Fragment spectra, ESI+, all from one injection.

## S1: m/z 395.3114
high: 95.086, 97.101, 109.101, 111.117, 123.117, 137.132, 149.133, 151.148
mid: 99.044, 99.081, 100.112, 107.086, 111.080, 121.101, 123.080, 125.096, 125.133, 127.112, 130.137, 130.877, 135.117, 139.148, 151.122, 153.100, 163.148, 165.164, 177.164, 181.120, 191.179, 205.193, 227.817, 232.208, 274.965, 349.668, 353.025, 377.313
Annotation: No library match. Formula candidates: C19H43N2O6+ (92% of fragment height). By mass alone: 165.164 C12H21+, 163.148 C12H19+, 151.148 C11H19+, 151.122 C9H15N2+, 149.133 C11H17+, 139.148 C10H19+, 137.132 C10H17+, 135.117 C10H15+, 125.133 C9H17+, 123.117 C9H15+, 121.101 C9H13+, 111.117 C8H15+, 109.101 C8H13+, 107.086 C8H11+, 100.112 C6H14N+, 99.081 C6H11O+, 99.044 C5H7O2+, 97.101 C7H13+, 95.086 C7H11+. tR 4694 s.

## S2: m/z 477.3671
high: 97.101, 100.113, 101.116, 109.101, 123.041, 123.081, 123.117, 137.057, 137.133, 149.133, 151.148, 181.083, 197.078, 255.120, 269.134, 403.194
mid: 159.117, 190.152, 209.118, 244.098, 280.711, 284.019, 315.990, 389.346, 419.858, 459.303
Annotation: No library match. No formula scored well. By mass alone: 159.117 C12H15+, 151.148 C11H19+, 149.133 C11H17+, 137.133 C10H17+, 123.117 C9H15+, 123.081 C8H11O+, 109.101 C8H13+, 100.113 C6H14N+, 97.101 C7H13+. tR 4777 s.

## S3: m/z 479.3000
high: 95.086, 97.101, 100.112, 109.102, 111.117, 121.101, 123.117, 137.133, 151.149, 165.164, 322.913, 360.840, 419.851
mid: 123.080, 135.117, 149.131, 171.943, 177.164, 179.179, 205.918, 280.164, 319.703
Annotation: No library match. No formula scored well. By mass alone: 165.164 C12H21+, 151.149 C11H19+, 137.133 C10H17+, 135.117 C10H15+, 123.117 C9H15+, 121.101 C9H13+, 111.117 C8H15+, 109.102 C8H13+, 100.112 C6H14N+, 97.101 C7H13+, 95.086 C7H11+. tR 4708 s.

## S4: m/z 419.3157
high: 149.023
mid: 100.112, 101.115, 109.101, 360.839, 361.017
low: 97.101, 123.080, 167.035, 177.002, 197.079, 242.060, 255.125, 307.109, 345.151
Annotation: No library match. No formula scored well. By mass alone: 109.101 C8H13+, 100.112 C6H14N+. tR 4714 s.

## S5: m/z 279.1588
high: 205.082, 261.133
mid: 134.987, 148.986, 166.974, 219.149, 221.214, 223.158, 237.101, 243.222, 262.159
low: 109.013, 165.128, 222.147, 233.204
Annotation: Best ion formula, uncertain: C16H23O4+. Much of the strong signal is not assigned to this ion. tR 4722 s.

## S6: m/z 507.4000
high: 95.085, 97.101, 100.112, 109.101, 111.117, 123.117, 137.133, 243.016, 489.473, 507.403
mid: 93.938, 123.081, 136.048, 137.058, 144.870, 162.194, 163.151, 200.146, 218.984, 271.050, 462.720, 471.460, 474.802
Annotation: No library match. No formula scored well. By mass alone: 137.133 C10H17+, 123.117 C9H15+, 123.081 C8H11O+, 111.117 C8H15+, 109.101 C8H13+, 100.112 C6H14N+, 97.101 C7H13+, 95.085 C7H11+. tR 4761 s.

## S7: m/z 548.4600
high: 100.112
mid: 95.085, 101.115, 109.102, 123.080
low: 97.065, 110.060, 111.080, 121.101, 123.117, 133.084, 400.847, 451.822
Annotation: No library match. No formula scored well. By mass alone: 109.102 C8H13+, 100.112 C6H14N+, 95.085 C7H11+. tR 4749 s.

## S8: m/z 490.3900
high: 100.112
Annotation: Best ion formula, uncertain: C30H52NO4+. tR 4748 s.
Annotated peaks: 100.112: C6H14N+

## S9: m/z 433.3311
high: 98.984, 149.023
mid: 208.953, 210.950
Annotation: Best ion formula, uncertain: C27H45O4+. Much of the strong signal is not assigned to this ion. tR 4743 s.

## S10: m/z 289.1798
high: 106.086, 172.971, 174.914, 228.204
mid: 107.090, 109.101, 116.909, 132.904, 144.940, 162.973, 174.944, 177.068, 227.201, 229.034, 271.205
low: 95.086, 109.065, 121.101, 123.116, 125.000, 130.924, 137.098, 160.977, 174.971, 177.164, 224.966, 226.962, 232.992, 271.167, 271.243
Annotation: Best ion formula, uncertain: C18H25O3+. This spectrum alone may not be enough to confirm it. Much of the strong signal is not assigned to this ion. tR 4729 s.

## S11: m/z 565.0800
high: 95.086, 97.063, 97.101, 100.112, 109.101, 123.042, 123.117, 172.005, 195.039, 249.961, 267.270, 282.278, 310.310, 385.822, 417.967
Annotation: Best ion formula, uncertain: C16H27N2O16P2+. This scan alone may not settle the call. tR 4775 s.
Annotated peaks: 123.117: C9H15+; 109.101: C8H13+; 100.112: C6H14N+; 97.101: C7H13+; 95.086: C7H11+
Chance of each structure for C16H26N2O16P2 [M+H]+: dTDP-D-glucose, Cc1cn(C2CC(O)C(COP(=O)(O)OP(=O)(O)OC3OC(CO)C(O)C(O)C3O)O2)c(=O)[nH]c1=O, p=0.24; not listed, p=0.76

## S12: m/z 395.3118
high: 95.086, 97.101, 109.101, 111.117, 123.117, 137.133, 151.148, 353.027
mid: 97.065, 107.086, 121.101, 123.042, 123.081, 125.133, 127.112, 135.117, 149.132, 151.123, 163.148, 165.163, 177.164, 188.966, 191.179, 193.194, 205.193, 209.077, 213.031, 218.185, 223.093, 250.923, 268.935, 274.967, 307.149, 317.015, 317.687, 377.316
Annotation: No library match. No formula scored well. By mass alone: 163.148 C12H19+, 151.148 C11H19+, 151.123 C9H15N2+, 149.132 C11H17+, 137.133 C10H17+, 135.117 C10H15+, 125.133 C9H17+, 123.117 C9H15+, 123.081 C8H11O+, 121.101 C9H13+, 111.117 C8H15+, 109.101 C8H13+, 107.086 C8H11+, 97.101 C7H13+, 95.086 C7H11+. tR 4765 s.

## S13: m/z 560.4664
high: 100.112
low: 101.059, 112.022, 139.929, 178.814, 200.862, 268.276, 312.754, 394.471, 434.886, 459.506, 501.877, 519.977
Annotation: Best ion formula, uncertain: C35H62NO4+. tR 4770 s.
Annotated peaks: 100.112: C6H14N+

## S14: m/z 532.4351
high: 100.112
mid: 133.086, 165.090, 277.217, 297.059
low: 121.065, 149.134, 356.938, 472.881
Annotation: Best ion formula, uncertain: C33H58NO4+. This scan alone may not settle the call. tR 4747 s.
Annotated peaks: 277.217: C18H29O2+; 165.090: C10H13O2+; 100.112: C6H14N+

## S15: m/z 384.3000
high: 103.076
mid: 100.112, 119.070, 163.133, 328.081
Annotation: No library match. No formula scored well. By mass alone: 163.133 C8H19O3+, 119.070 C5H11O3+, 103.076 C5H11O2+, 100.112 C6H14N+. tR 4698 s.

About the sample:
Sample origin: Mus musculus
Mass spectrometer: LTQ Orbitrap Velos
Material: lung
Method: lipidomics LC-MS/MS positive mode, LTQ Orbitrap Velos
Time: 1 days
Data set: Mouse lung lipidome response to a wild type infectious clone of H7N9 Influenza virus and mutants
Keywords: omics, lipidomics, H7N9
